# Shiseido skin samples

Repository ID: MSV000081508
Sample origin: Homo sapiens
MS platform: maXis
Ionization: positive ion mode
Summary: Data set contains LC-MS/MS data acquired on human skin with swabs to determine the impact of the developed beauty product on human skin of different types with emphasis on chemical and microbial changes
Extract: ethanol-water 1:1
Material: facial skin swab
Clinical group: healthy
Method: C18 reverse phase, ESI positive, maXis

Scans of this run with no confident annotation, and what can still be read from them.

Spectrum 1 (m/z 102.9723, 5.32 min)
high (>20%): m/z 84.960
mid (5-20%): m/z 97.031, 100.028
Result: Likely inorganic or metal-containing ion. This scan alone may not settle the call. (p = 0.76)

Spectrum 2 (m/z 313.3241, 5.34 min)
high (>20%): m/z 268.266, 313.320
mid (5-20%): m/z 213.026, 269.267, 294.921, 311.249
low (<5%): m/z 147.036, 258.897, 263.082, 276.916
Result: Best ion formula, uncertain: C19H41N2O+. This scan alone may not settle the call. (p = 0.69).
Candidates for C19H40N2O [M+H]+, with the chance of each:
12% N-[3-(dimethylamino)propyl]tetradecanamide, CCCCCCCCCCCCCC(=O)NCCCN(C)C
6% N-[2-(dimethylamino)ethyl]pentadecanamide, CCCCCCCCCCCCCCC(=O)NCCN(C)C
82% not listed
Peak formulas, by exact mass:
313.320 C19H41N2O+ precursor
268.266 C17H34NO+ (loss of C2H7N)

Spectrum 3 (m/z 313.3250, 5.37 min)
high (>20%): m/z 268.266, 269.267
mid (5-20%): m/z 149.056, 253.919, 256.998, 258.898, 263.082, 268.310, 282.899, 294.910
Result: Best ion formula, uncertain: C19H41N2O+. This scan alone may not settle the call.

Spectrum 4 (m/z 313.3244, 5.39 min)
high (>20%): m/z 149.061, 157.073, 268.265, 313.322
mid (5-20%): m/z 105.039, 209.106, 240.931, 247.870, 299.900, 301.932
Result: Best ion formula, uncertain: C19H41N2O+. This scan alone may not settle the call. Much of the strong signal is not assigned to this ion.

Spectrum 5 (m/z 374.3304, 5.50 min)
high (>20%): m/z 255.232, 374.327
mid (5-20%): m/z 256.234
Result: Best ion formula, uncertain: C21H44NO4+. This scan alone may not settle the call. (p = 0.87).
Peak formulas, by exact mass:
374.327 C21H44NO4+ precursor
255.232 C16H31O2+

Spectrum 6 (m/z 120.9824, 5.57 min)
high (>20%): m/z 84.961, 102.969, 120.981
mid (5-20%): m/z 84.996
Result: Likely inorganic or metal-containing ion. This scan alone may not settle the call. (p = 0.72)

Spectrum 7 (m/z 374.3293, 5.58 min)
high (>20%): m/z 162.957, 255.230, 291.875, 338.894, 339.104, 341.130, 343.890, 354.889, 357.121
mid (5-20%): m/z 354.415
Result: Best ion formula, uncertain: C21H44NO4+. This scan alone may not settle the call. Much of the strong signal is not assigned to this ion.

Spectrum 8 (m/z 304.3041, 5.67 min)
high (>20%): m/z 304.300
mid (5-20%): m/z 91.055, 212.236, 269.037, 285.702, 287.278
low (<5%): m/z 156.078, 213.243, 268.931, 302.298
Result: Ion formula C21H38N+; adduct and structure open. This scan alone may not settle the call.

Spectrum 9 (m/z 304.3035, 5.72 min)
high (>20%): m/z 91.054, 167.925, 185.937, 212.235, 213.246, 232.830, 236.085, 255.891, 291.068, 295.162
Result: Ion formula C21H38N+; adduct and structure open. This scan alone may not settle the call.

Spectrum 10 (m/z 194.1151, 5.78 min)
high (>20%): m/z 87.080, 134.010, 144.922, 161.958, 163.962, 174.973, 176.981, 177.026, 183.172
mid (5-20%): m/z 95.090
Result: Likely inorganic or metal-containing ion. This scan alone may not settle the call. (p = 0.66)

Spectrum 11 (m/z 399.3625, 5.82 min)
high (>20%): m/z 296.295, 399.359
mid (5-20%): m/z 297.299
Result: Likely pendecamaine, CCCCCCCCCCCCCCCC(=O)NCCC[N+](C)(C)CC(=O)[O-] or a close isomer (C23H46N2O3, [M+H]+). (p = 0.80).
Candidates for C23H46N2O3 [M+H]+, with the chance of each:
80% pendecamaine, CCCCCCCCCCCCCCCC(=O)NCCC[N+](C)(C)CC(=O)[O-]
20% not listed
Peak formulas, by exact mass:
399.359 C23H47N2O3+ precursor
296.295 C19H38NO+

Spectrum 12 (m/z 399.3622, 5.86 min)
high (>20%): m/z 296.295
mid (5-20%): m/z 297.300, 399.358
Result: Likely pendecamaine, CCCCCCCCCCCCCCCC(=O)NCCC[N+](C)(C)CC(=O)[O-] or a close isomer (C23H46N2O3, [M+H]+). Class: Carboxylic acids and derivatives. (p = 0.80).
Candidates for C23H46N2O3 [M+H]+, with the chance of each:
80% pendecamaine, CCCCCCCCCCCCCCCC(=O)NCCC[N+](C)(C)CC(=O)[O-]
20% not listed
Peak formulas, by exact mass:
399.358 C23H47N2O3+ precursor
296.295 C19H38NO+

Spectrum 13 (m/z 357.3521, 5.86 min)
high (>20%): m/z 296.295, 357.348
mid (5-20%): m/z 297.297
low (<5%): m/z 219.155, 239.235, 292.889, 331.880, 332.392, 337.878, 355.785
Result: C21H45N2O2+; most likely C21H44N2O2 as [M+H]+. No structure assigned. This scan alone may not settle the call. (p = 0.78).
Candidates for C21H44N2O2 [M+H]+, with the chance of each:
35% 3-(hexadecanoylamino)-N,N-dimethylpropan-1-amine oxide, CCCCCCCCCCCCCCCC(=O)NCCC[N+](C)(C)[O-]
65% not listed
Peak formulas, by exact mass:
357.348 C21H45N2O2+ precursor
296.295 C19H38NO+ (loss of C2H7NO)

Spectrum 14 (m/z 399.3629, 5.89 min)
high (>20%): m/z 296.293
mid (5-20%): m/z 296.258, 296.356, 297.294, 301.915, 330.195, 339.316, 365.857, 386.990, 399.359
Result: Likely pendecamaine, CCCCCCCCCCCCCCCC(=O)NCCC[N+](C)(C)CC(=O)[O-] or a close isomer (C23H46N2O3, [M+H]+). This scan alone may not settle the call. (p = 0.76).
Candidates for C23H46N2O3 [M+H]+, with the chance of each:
76% pendecamaine, CCCCCCCCCCCCCCCC(=O)NCCC[N+](C)(C)CC(=O)[O-]
24% not listed
Peak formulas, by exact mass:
399.359 C23H47N2O3+ precursor
296.293 C19H38NO+
296.258 C18H34NO2+

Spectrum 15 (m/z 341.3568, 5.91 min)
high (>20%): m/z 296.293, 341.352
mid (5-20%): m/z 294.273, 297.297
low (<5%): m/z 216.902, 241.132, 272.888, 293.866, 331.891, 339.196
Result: Best ion formula, uncertain: C21H45N2O+. This scan alone may not settle the call. (p = 0.82).
Candidates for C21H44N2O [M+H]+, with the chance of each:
29% N-[3-(dimethylamino)propyl]hexadecanamide, CCCCCCCCCCCCCCCC(=O)NCCCN(C)C
10% N-[2-(dimethylamino)ethyl]heptadecanamide, CCCCCCCCCCCCCCCCC(=O)NCCN(C)C
4% N-[2-(dimethylamino)ethyl]-N-methylhexadecanamide, CCCCCCCCCCCCCCCC(=O)N(C)CCN(C)C
57% not listed
Peak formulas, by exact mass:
341.352 C21H45N2O+ precursor
296.293 C19H38NO+ (loss of C2H7N)

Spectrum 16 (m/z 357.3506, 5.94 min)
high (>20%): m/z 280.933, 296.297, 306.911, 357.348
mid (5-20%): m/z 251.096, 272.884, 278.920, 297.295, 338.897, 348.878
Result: Best ion formula, uncertain: C21H45N2O2+. This scan alone may not settle the call.

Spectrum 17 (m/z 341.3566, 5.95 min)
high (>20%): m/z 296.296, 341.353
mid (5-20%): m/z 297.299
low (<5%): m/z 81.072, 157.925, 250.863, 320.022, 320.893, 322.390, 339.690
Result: C21H45N2O+; most likely C21H44N2O as [M+H]+. No structure assigned. This scan alone may not settle the call. (p = 0.79).
Candidates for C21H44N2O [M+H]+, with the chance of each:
32% N-[3-(dimethylamino)propyl]hexadecanamide, CCCCCCCCCCCCCCCC(=O)NCCCN(C)C
4% N-[2-(dimethylamino)ethyl]heptadecanamide, CCCCCCCCCCCCCCCCC(=O)NCCN(C)C
64% not listed
Peak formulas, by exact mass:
341.353 C21H45N2O+ precursor
296.296 C19H38NO+ (loss of C2H7N)

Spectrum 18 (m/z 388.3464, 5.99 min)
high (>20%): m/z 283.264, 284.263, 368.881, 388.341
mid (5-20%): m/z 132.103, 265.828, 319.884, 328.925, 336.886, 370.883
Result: Best ion formula, uncertain: C22H46NO4+. This scan alone may not settle the call.

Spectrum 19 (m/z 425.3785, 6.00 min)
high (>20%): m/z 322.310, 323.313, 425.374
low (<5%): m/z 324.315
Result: [M+H]+ of C25H48N2O3; a weak lead is CCCCCCCCC=CCCCCCCCC(=O)NCCC[N+](C)(C)CC(=O)[O-] or something close to it. (p = 0.69).
Candidates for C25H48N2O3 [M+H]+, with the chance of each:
69% CCCCCCCCC=CCCCCCCCC(=O)NCCC[N+](C)(C)CC(=O)[O-]
31% not listed
Peak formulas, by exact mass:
425.374 C25H49N2O3+ precursor
322.310 C21H40NO+

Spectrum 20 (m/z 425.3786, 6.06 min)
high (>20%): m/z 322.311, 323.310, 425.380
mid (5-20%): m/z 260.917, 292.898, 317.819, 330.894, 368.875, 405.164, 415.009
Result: [M+H]+ of C25H48N2O3; a weak lead is CCCCCCCCC=CCCCCCCCC(=O)NCCC[N+](C)(C)CC(=O)[O-] or something close to it. This scan alone may not settle the call. (p = 0.59).
Candidates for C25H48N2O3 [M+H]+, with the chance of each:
59% CCCCCCCCC=CCCCCCCCC(=O)NCCC[N+](C)(C)CC(=O)[O-]
41% not listed
Peak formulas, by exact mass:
322.311 C21H40NO+

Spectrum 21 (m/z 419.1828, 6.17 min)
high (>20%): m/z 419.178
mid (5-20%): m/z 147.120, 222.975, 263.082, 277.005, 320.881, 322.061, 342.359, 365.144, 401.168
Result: Candidate ion formulas, none certain: C22H28FN2O3S+, score 0.76. The first would be C22H27FN2O3S as [M+H]+. Assuming C22H28FN2O3S+: main product ions: 401.168 C22H26FN2O2S+, 277.005 C12H6FN2O3S+, 263.082 C13H12FN2O3+, 147.120 C8H19S+.

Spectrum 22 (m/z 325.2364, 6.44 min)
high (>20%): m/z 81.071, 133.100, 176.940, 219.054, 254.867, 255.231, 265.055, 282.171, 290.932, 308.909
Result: Ion formula C17H34NaO4+; adduct and structure open. Another ion of the same compound would help confirm this.

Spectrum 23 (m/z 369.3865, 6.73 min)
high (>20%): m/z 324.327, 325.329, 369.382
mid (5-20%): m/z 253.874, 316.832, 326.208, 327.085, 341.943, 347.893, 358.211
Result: Ion formula C23H49N2O+; adduct and structure open. This scan alone may not settle the call.

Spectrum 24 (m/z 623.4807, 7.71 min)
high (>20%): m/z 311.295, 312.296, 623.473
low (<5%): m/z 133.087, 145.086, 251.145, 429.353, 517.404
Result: C33H67O10+; most likely C33H66O10 as [M+H]+. No structure assigned. (p = 0.80).
Candidates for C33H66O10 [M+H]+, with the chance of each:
7% CCCCCCCCCCCCCCCCCC(=O)OCCOCC(COCCOCCOCCOCCO)OCCO (in silico)
4% CCCCCCCCCCCCCCCCCC(=O)OCCOCCOCC(O)COCCOCCOCCOCCO (in silico)
3% CCCCCCCCCCCCCCCCCC(=O)OCCOCC(O)COCCOCCOCCOCCOCCO (in silico)
86% not listed
Peak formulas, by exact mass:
623.473 C33H67O10+ precursor
311.295 C20H39O2+

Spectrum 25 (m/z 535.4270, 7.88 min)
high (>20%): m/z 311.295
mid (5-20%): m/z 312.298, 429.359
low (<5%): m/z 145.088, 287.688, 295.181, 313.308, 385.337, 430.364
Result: C29H59O8+; most likely C29H58O8 as [M+H]+. No structure assigned. This scan alone may not settle the call. (p = 0.81).
Peak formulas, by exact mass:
429.359 C25H49O5+
311.295 C20H39O2+

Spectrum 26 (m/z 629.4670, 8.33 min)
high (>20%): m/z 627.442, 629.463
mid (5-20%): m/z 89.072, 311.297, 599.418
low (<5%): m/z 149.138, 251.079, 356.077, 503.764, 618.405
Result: No confident match or formula.

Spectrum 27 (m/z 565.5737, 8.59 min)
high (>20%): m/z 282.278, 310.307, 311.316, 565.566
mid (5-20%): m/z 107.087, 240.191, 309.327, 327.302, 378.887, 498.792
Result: [M+H]+ of C36H72N2O2; a weak lead is N-[2-(hexadecanoylamino)ethyl]octadecanamide, CCCCCCCCCCCCCCCCCC(=O)NCCNC(=O)CCCCCCCCCCCCCCC or something close to it. This scan alone may not settle the call. (p = 0.61).
Candidates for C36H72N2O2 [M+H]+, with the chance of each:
61% N-[2-(hexadecanoylamino)ethyl]octadecanamide, CCCCCCCCCCCCCCCCCC(=O)NCCNC(=O)CCCCCCCCCCCCCCC
39% not listed
Peak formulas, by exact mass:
565.566 C36H73N2O2+ precursor
327.302 C19H39N2O2+
310.307 C20H40NO+
309.327 C20H41N2+
282.278 C18H36NO+
107.087 C8H11+

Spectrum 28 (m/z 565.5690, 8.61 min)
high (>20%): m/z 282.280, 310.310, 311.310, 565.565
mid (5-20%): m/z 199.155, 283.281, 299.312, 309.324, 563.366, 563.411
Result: [M+H]+ of C36H72N2O2; a weak lead is N-[2-(hexadecanoylamino)ethyl]octadecanamide, CCCCCCCCCCCCCCCCCC(=O)NCCNC(=O)CCCCCCCCCCCCCCC or something close to it. (p = 0.60).
Candidates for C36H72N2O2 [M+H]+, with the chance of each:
60% N-[2-(hexadecanoylamino)ethyl]octadecanamide, CCCCCCCCCCCCCCCCCC(=O)NCCNC(=O)CCCCCCCCCCCCCCC
40% not listed
Peak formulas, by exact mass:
565.565 C36H73N2O2+ precursor
311.310 C19H39N2O+
310.310 C20H40NO+
309.324 C20H41N2+
282.280 C18H36NO+

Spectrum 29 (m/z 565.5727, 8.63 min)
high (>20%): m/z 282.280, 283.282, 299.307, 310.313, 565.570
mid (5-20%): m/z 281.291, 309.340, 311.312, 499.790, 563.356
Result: Likely N-[2-(hexadecanoylamino)ethyl]octadecanamide, CCCCCCCCCCCCCCCCCC(=O)NCCNC(=O)CCCCCCCCCCCCCCC or a close isomer (C36H72N2O2, [M+H]+). This scan alone may not settle the call. (p = 0.72).
Candidates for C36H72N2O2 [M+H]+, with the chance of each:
72% N-[2-(hexadecanoylamino)ethyl]octadecanamide, CCCCCCCCCCCCCCCCCC(=O)NCCNC(=O)CCCCCCCCCCCCCCC
28% not listed
Peak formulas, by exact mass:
565.570 C36H73N2O2+ precursor
310.313 C20H40NO+
299.307 C18H39N2O+
282.280 C18H36NO+

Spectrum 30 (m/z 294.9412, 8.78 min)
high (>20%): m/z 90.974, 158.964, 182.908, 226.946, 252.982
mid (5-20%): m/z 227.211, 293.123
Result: Likely inorganic or metal-containing ion. (p = 0.80)

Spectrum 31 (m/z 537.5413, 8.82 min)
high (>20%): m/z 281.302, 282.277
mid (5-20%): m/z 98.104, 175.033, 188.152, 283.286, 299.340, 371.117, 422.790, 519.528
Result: C34H69N2O2+; most likely C34H68N2O2 as [M+H]+. No structure assigned. This scan alone may not settle the call. (p = 0.88).
Candidates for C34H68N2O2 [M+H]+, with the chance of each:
46% N-[2-(hexadecanoylamino)ethyl]hexadecanamide, CCCCCCCCCCCCCCCC(=O)NCCNC(=O)CCCCCCCCCCCCCCC
54% not listed
Peak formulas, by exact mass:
519.528 C34H67N2O+ (loss of H2O)
299.340 C19H43N2+
282.277 C18H36NO+

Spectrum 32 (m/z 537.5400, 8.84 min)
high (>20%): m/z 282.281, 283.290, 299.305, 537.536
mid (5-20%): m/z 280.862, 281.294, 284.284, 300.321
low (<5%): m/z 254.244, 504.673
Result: [M+H]+ of C34H68N2O2; a weak lead is N-[2-(hexadecanoylamino)ethyl]hexadecanamide, CCCCCCCCCCCCCCCC(=O)NCCNC(=O)CCCCCCCCCCCCCCC or something close to it. Class: Fatty Acyls. This scan alone may not settle the call. (p = 0.59).
Candidates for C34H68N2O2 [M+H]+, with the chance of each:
59% N-[2-(hexadecanoylamino)ethyl]hexadecanamide, CCCCCCCCCCCCCCCC(=O)NCCNC(=O)CCCCCCCCCCCCCCC
41% not listed
Peak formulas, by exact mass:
537.536 C34H69N2O2+ precursor
299.305 C18H39N2O+
282.281 C18H36NO+
281.294 C18H37N2+

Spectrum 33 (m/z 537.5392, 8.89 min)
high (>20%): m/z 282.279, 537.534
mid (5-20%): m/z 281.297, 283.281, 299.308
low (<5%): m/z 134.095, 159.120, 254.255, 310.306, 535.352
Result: Likely N-[2-(hexadecanoylamino)ethyl]hexadecanamide, CCCCCCCCCCCCCCCC(=O)NCCNC(=O)CCCCCCCCCCCCCCC or a close isomer (C34H68N2O2, [M+H]+). (p = 0.70).
Candidates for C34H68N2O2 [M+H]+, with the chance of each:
70% N-[2-(hexadecanoylamino)ethyl]hexadecanamide, CCCCCCCCCCCCCCCC(=O)NCCNC(=O)CCCCCCCCCCCCCCC
30% not listed
Peak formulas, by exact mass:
537.534 C34H69N2O2+ precursor
299.308 C18H39N2O+
282.279 C18H36NO+
281.297 C18H37N2+

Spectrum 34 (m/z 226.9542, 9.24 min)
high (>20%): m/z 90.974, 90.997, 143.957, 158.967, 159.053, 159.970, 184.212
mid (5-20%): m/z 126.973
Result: Likely salt cluster ion: C3HO4F3Na3+. (p = 0.97)
